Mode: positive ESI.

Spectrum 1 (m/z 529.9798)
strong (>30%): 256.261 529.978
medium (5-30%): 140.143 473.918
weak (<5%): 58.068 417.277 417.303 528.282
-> Mass differences fit C4H8 to 473.918. Fragments with one fitting formula: 140.143 C9H18N+. Elutes at 206 s.

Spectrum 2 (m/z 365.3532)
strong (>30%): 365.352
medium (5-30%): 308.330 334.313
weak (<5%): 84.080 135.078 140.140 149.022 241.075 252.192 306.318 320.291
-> Mass differences fit CH5N to 334.313. Formula candidates: C23H45N2O+ (score 0.66, explains 50%). The first would be C23H44N2O as [M+H]+. If C23H45N2O+: main product ions: 334.313 C22H40NO+, 308.330 C21H42N+, 306.318 C21H40N+, 84.080 C5H10N+. Elutes at 205 s.

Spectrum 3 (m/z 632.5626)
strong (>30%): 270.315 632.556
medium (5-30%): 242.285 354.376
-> Formula candidates: C40H74NO4+ (score 0.48, explains 60%). Elutes at 203 s.

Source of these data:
Sample origin: Mus musculus
Material: dorsal root ganglia
Treatment: control diet
Time: 24 weeks of age
Strain: C57BL/6
Study: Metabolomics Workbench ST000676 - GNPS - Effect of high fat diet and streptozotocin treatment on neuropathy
